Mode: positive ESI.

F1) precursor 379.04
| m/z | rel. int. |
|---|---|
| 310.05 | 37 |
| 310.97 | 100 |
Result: Likely inorganic or metal-containing ion. This scan alone may not settle the call. Observed at 21.2 min. CE 35.

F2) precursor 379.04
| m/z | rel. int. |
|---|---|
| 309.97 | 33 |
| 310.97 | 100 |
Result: Likely inorganic or metal-containing ion. This scan alone may not settle the call. Observed at 21.2 min. CE 35.

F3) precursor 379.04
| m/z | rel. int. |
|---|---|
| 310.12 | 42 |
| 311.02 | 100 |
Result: Likely inorganic or metal-containing ion. This scan alone may not settle the call. Observed at 21.3 min. CE 35.

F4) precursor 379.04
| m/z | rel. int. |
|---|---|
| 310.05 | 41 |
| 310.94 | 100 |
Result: Likely inorganic or metal-containing ion. This scan alone may not settle the call. Observed at 21.3 min. CE 35.

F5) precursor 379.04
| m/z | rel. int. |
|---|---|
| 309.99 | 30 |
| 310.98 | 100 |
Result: Likely inorganic or metal-containing ion. This scan alone may not settle the call. Observed at 21.3 min. CE 35.

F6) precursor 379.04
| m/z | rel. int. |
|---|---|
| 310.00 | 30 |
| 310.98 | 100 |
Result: Likely inorganic or metal-containing ion. This scan alone may not settle the call. Observed at 21.4 min. CE 35.

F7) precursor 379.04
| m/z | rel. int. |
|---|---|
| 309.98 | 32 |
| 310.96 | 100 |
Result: Likely inorganic or metal-containing ion. This scan alone may not settle the call. Observed at 21.4 min. CE 35.

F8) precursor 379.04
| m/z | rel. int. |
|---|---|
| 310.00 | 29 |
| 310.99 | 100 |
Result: Likely inorganic or metal-containing ion. This scan alone may not settle the call. Observed at 21.4 min. CE 35.

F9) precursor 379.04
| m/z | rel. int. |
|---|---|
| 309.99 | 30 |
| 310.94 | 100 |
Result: Likely inorganic or metal-containing ion. This scan alone may not settle the call. Observed at 21.5 min. CE 35.

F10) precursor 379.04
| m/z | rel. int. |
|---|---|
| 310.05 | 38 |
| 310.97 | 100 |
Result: Likely inorganic or metal-containing ion. This scan alone may not settle the call. Observed at 21.5 min. CE 35.

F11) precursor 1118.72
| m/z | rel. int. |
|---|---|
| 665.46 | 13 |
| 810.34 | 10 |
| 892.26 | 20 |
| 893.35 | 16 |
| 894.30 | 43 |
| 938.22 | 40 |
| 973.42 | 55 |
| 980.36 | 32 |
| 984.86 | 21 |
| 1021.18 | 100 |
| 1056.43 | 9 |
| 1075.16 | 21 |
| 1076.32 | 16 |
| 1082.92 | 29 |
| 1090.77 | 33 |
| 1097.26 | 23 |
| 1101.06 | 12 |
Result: Best ion formula, uncertain: C60H96N9O11+. This ion alone may not settle the call. Observed at 21.7 min. CE 35.

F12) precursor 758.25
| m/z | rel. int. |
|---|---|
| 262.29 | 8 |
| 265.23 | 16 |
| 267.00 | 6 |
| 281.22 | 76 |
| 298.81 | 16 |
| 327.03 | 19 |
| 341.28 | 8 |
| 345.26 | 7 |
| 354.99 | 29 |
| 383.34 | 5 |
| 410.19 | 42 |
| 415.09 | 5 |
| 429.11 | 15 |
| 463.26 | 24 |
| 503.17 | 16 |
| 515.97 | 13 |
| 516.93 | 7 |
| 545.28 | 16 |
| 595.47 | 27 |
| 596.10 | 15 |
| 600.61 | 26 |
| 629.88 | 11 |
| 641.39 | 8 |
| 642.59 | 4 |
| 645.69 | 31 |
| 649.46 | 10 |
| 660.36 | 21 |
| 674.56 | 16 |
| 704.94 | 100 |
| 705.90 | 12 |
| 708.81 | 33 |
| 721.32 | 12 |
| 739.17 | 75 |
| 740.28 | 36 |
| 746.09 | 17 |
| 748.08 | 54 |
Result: Best ion formula, uncertain: C33H44NO19+. Observed at 21.8 min. CE 35.

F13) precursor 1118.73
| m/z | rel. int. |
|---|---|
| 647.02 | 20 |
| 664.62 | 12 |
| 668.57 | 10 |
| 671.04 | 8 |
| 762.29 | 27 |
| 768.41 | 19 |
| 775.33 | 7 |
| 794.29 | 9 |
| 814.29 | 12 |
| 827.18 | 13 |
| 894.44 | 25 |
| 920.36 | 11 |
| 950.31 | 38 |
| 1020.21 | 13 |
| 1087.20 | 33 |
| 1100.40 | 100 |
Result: Best ion formula, uncertain: C60H96N9O11+. This ion alone may not settle the call. Observed at 22.5 min. CE 35.

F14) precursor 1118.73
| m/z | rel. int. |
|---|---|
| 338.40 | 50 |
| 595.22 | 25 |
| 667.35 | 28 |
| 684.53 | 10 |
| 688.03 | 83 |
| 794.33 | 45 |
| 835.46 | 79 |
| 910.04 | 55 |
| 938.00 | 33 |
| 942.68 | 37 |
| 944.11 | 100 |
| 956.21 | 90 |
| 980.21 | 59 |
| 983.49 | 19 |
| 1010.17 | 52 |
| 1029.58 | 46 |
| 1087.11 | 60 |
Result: Best ion formula, uncertain: C60H96N9O11+. This ion alone may not settle the call. Observed at 23.2 min. CE 35.

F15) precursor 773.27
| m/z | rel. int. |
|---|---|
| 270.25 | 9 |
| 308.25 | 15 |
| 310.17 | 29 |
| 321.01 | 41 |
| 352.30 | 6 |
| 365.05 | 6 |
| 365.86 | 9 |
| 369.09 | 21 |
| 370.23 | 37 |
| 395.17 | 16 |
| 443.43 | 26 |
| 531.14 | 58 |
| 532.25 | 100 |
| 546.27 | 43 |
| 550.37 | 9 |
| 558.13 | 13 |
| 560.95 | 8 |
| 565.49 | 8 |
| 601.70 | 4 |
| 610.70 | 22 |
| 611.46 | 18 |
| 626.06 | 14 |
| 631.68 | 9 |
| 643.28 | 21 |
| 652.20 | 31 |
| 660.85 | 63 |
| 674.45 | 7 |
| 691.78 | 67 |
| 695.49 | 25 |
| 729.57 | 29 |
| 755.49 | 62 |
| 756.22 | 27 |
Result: Best ion formula, uncertain: C34H46NO19+. What was isolated is the M+1 isotope of that ion. Observed at 23.4 min. CE 35.

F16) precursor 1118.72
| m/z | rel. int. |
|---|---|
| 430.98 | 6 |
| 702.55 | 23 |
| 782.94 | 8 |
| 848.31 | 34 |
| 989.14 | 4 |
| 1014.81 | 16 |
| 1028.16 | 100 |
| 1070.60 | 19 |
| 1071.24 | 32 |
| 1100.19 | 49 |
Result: Best ion formula, uncertain: C60H96N9O11+. This ion alone may not settle the call. Observed at 23.6 min. CE 35.

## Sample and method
Organism listed for the study: Brassica oleracea var. capitata
Instrument: LTQ-FT (Thermo Fisher Scientific)
Sample metadata: cultivar: Satsukiou; organism: Brassica oleracea var. capitata; tissue: leaf
Title: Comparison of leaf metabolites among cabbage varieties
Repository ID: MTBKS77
